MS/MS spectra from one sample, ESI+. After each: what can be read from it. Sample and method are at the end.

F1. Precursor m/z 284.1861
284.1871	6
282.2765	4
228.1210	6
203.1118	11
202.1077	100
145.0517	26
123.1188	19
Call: Best ion formula, uncertain: C15H26NO4+. A better scan would help confirm this. Estimated probability 0.85. RT = 3.0 min.
Peaks: m/z 145.0517 C9H7NO+•; m/z 202.1077 C9H16NO4+ (C6H10 lost); m/z 284.1871 precursor

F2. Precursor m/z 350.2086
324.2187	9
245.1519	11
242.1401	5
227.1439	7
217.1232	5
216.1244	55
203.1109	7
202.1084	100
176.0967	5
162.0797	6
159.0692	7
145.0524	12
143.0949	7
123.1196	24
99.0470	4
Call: Formula candidates: C16H33NO5P+ 0.18. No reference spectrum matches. RT = 3.1 min

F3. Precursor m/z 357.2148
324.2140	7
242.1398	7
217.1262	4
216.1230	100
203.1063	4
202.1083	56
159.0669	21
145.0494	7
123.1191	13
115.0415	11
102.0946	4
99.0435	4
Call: Likely magnesium adduct ion: MgC17H34N2O2Cl+. Estimated probability 0.51. RT = 3.3 min

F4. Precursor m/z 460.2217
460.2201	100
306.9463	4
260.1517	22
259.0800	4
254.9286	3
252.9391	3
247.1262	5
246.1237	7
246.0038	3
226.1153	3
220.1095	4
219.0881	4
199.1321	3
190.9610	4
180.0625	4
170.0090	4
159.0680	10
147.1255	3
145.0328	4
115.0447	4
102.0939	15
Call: [M+Na]+ of C25H31N3O4, probably Dicoumaroyl Spermidine, O=C(C=Cc1ccc(O)cc1)NCCCCNCCCNC(=O)C=Cc1ccc(O)cc1. Another ion of the same compound would help confirm this. Estimated probability 0.71. RT = 3.2 min.
Peaks: m/z 159.0680 C10H9NO+•; m/z 219.0881 C10H14NNaO3+•; m/z 460.2201 precursor

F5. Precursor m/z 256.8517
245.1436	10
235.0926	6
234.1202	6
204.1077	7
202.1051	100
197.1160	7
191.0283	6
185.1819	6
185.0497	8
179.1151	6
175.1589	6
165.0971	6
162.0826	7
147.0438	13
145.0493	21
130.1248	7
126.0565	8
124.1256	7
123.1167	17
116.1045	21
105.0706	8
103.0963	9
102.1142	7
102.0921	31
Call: No confident formula. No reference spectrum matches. RT = 3.0 min

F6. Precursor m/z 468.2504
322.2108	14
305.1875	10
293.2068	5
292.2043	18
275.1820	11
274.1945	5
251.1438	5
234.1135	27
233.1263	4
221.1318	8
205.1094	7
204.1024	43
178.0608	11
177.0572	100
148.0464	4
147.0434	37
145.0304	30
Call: [M+H]+ of C26H33N3O5; a weak lead is COc1cc(C=CC(=O)NCCCCN(CCCN)C(=O)C=Cc2ccc(O)cc2)ccc1O or something close to it. Class: Cinnamic acids and derivatives. Estimated probability 0.53. RT = 3.2 min.
Candidates for C26H33N3O5 [M+H]+, with the chance of each: COc1cc(C=CC(=O)NCCCCN(CCCN)C(=O)C=Cc2ccc(O)cc2)ccc1O 0.12; COc1cc(C=CC(=O)NCCCCNCCCNC(=O)C=Cc2ccc(O)cc2)ccc1O 0.11; COc1cc(C=CC(=O)N(CCCCN)CCCNC(=O)C=Cc2ccc(O)cc2)ccc1O 0.10; COc1cc(C=CC(=O)NCCCNCCCCNC(=O)C=Cc2ccc(O)cc2)ccc1O 0.05; something else 0.62
Peaks: m/z 147.0434 C7H5N3O+•; m/z 177.0572 C13H7N+•; m/z 204.1024 C12H14NO2+; m/z 221.1318 C17H17+; m/z 234.1135 C13H16NO3+; m/z 251.1438 C18H19O+; m/z 275.1820 C21H23+ (C5H11N3O5 lost); m/z 305.1875 C17H25N2O3+ (C9H9NO2 lost)

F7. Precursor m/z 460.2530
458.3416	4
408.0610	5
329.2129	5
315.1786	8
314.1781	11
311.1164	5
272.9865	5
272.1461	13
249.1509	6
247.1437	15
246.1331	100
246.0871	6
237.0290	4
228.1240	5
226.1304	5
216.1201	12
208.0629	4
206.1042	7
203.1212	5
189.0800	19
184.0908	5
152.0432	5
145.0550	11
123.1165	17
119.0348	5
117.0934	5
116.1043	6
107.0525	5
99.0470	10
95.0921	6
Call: C22H38NO9+; most likely C22H37NO9 as [M+H]+. No structure assigned. A better scan would help confirm this. Estimated probability 0.81. RT = 3.0 min.
Candidates for C22H37NO9 [M+H]+, with the chance of each: COC(=O)CCC(=O)OC1CC(C)(C)N(CCOC(=O)CCC(=O)OCCO)C(C)(C)C1 (in silico) 0.15; something else 0.85
Peaks: m/z 119.0348 C4H7O4+; m/z 123.1165 C9H15+; m/z 189.0800 C11H11NO2+•; m/z 206.1042 C8H16NO5+; m/z 226.1304 C8H20NO6+; m/z 228.1240 C11H18NO4+; m/z 246.1331 C11H20NO5+; m/z 249.1509 C15H21O3+; m/z 314.1781 C19H24NO3+ (C3H14O6 lost); m/z 329.2129 C21H29O3+ (CH9NO6 lost)

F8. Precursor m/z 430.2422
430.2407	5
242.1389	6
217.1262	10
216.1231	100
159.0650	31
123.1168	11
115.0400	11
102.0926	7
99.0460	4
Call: [M+H]+ of C21H35NO8, probably COC(=O)CCC(=O)OCCN1C(C)(C)CC(OC(=O)CCC(=O)OC)CC1(C)C. Estimated probability 0.78. RT = 3.3 min.
Candidates for C21H35NO8 [M+H]+, with the chance of each: COC(=O)CCC(=O)OCCN1C(C)(C)CC(OC(=O)CCC(=O)OC)CC1(C)C 0.78; something else 0.22
Peaks: m/z 102.0926 C5H12NO+; m/z 115.0400 C5H7O3+ from *C(=O)CCC(=O)OC; m/z 123.1168 C9H15+; m/z 159.0650 C7H11O4+ from *CCOC(=O)CCC(=O)OC; m/z 216.1231 C10H18NO4+; m/z 242.1389 C12H20NO4+ (C9H16O4 lost); m/z 430.2407 precursor

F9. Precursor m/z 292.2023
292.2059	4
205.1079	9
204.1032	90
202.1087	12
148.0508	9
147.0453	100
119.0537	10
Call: C16H26N3O2+; most likely C16H25N3O2 as [M+H]+. No structure assigned. Estimated probability 0.85. RT = 3.1 min.
Candidates for C16H25N3O2 [M+H]+, with the chance of each: p-Coumaroyl spermidine, NCCCNCCCCNC(=O)C=Cc1ccc(O)cc1 0.13; NCCCCNCCCNC(=O)C=Cc1ccc(O)cc1 (in silico) 0.04; something else 0.83
Peaks: m/z 147.0453 C9H7O2+ (C7H19N3 lost); m/z 204.1032 C12H14NO2+ (C4H12N2 lost); m/z 292.2059 precursor

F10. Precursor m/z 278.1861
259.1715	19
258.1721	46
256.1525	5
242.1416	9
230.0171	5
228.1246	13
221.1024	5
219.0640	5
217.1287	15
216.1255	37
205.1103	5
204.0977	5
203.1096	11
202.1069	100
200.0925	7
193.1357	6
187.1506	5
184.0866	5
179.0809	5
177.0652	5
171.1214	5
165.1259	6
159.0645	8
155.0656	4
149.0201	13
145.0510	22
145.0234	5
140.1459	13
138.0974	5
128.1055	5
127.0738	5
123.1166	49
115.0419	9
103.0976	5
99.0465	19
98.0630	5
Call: Low-mass fragments fit 123.1166 C9H15+, 103.0976 C3H11N4+. No confident formula. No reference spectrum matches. RT = 3.0 min

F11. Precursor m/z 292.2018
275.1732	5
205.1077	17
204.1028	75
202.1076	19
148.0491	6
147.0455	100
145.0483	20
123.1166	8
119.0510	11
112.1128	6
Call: C16H26N3O2+; most likely C16H25N3O2 as [M+H]+. No structure assigned. Estimated probability 0.84. RT = 3.2 min.
Candidates for C16H25N3O2 [M+H]+, with the chance of each: p-Coumaroyl spermidine, NCCCNCCCCNC(=O)C=Cc1ccc(O)cc1 0.13; NCCCCNCCCNC(=O)C=Cc1ccc(O)cc1 (in silico) 0.04; something else 0.83
Peaks: m/z 112.1128 C7H14N+ (C9H12N2O2 lost); m/z 123.1166 C9H15+ (C7H11N3O2 lost); m/z 147.0455 C9H7O2+ (C7H19N3 lost); m/z 204.1028 C12H14NO2+ (C4H12N2 lost)

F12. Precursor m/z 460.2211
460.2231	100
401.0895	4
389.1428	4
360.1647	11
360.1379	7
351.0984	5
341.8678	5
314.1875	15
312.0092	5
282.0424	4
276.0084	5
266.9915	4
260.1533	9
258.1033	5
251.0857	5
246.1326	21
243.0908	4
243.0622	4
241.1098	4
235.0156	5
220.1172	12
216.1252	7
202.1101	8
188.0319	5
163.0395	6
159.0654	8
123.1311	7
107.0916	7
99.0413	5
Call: Ion formula C25H31N3NaO4+; adduct and structure open. Another ion of the same compound would help confirm this. Estimated probability 0.97. RT = 3.0 min.
Peaks: m/z 99.0413 C3H8NaO2+; m/z 159.0654 C7H11O4+; m/z 163.0395 C9H7O3+; m/z 188.0319 C8H7NNaO3+; m/z 202.1101 C12H14N2O+•; m/z 216.1252 C10H18NO4+; m/z 243.0908 C15H12N2Na+; m/z 258.1033 C17H12N3+; m/z 460.2231 precursor

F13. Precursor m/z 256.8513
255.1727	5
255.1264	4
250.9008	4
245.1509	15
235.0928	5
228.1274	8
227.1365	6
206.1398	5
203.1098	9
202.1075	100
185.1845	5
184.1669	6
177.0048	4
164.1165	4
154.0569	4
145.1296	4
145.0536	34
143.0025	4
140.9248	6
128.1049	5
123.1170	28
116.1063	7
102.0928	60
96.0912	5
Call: No confident formula. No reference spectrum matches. RT = 3.2 min

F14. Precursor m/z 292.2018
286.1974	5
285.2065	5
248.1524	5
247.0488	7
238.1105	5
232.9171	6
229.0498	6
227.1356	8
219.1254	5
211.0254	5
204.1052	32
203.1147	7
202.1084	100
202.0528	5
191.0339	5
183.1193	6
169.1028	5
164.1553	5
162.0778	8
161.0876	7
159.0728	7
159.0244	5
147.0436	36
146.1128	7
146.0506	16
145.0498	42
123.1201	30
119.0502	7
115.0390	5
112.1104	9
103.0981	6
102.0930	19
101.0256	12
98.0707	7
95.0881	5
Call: Best ion formula, uncertain: C16H26N3O2+. A better scan would help confirm this. RT = 3.2 min

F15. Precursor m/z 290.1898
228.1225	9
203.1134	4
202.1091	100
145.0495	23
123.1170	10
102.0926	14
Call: Low-mass fragments fit 123.1170 C9H15+, 102.0926 C5H12NO+. No confident formula. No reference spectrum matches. RT = 3.3 min

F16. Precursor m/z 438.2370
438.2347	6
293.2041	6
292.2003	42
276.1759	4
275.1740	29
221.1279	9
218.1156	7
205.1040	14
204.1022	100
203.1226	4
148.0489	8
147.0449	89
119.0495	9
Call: [M+H]+ of C25H31N3O4, probably Dicoumaroyl Spermidine, O=C(C=Cc1ccc(O)cc1)NCCCCNCCCNC(=O)C=Cc1ccc(O)cc1. Estimated probability 0.78. RT = 3.0 min.
Candidates for C25H31N3O4 [M+H]+, with the chance of each: Dicoumaroyl Spermidine, O=C(C=Cc1ccc(O)cc1)NCCCCNCCCNC(=O)C=Cc1ccc(O)cc1 0.78; O=C1CC(c2ccc(O)cc2)NCCCN(C(=O)C=Cc2ccc(O)cc2)CCCCN1 0.07; something else 0.15
Peaks: m/z 119.0495 C8H7O+ from *C=Cc1ccc(O)cc1; m/z 147.0449 C9H7O2+ coumaroyl acylium; m/z 204.1022 C12H14NO2+ from *CCCNC(=O)C=Cc1ccc(O)cc1; m/z 218.1156 C8H16N3O4+; m/z 221.1279 C12H17N2O2+ from *NCCCNC(=O)C=Cc1ccc(O)cc1

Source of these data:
Study organism: Trachymyrmex septentrionalis
MS platform: maXis
Study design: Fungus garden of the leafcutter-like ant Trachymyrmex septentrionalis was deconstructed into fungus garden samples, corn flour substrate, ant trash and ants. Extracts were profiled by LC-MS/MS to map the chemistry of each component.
Material: corn flour
Method: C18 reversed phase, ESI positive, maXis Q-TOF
Extract: dichloromethane:methanol 2:1
Project: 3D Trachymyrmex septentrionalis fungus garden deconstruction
